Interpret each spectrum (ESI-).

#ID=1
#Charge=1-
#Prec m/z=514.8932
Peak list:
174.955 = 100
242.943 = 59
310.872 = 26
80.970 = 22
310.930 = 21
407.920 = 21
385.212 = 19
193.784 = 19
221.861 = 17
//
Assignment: Reads as inorganic or metal-containing ion. Retention 1439 s. CE 25.

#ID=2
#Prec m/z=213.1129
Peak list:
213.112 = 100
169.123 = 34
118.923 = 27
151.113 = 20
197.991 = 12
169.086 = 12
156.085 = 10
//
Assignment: Tentative composition C11H17O4-. The spectrum may be mixed. Retention 1440 s. CE 25.

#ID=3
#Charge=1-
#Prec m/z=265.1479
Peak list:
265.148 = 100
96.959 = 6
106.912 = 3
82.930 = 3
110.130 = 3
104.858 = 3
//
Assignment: Tentative composition C12H25O4S-. Retention 1440 s. CE 25.

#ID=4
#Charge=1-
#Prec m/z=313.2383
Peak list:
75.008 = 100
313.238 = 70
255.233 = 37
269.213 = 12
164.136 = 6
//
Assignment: Ion C18H33O4-, likely [M-H]- of C18H34O4; structure open. Retention 1437 s. CE 25.

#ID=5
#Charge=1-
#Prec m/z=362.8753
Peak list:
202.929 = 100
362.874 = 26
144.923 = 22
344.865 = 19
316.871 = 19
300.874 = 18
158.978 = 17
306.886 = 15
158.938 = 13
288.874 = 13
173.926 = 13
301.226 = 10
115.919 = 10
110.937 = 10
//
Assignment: Reads as inorganic or metal-containing ion. Retention 1440 s. CE 25.

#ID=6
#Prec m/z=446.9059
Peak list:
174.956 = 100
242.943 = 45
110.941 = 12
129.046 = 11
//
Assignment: Reads as inorganic or metal-containing ion. Retention 1438 s. CE 25.

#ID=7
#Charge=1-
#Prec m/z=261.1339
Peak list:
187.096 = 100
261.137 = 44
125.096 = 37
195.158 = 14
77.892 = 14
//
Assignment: The ion is C12H21O6-. A better scan would help confirm this. The spectrum may be mixed. Retention 1438 s. CE 25.
Peaks:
m/z 125.096 C8H13O-
m/z 187.096 C9H15O4-
m/z 261.137 C12H21O6- precursor

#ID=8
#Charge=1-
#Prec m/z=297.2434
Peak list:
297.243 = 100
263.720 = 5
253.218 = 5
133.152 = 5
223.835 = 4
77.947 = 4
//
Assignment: Tentative composition C18H33O3-. Retention 1438 s. CE 25.

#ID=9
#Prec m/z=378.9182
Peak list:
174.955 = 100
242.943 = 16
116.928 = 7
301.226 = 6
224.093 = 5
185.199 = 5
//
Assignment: Reads as inorganic or metal-containing ion. A better scan would help confirm this. Retention 1436 s. CE 25.

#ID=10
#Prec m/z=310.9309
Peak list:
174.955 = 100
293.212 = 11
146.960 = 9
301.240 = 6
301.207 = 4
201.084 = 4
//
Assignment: Reads as inorganic or metal-containing ion. The spectrum may be mixed. Retention 1438 s. CE 25.

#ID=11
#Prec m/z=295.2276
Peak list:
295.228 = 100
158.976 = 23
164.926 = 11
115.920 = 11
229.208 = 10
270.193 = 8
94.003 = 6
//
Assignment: Tentative composition C18H31O3-. Another ion of the same compound would help confirm this. Retention 1439 s. CE 25.

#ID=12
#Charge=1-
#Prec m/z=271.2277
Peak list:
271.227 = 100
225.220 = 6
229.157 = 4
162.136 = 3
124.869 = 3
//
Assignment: Tentative composition C16H31O3-. Retention 1437 s. CE 25.

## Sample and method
Sample origin: Mus musculus
Instrument: Thermo Q Exactive Plus Orbitrap
Study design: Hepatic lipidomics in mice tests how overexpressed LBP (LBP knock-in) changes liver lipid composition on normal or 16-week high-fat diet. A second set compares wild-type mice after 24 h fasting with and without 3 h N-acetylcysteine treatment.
This injection: method: negative mode, reversed phase C18; material: liver; time: 3 h NAC; treatment: 24 h fasting then N-acetylcysteine; genotype: wild type
Dataset: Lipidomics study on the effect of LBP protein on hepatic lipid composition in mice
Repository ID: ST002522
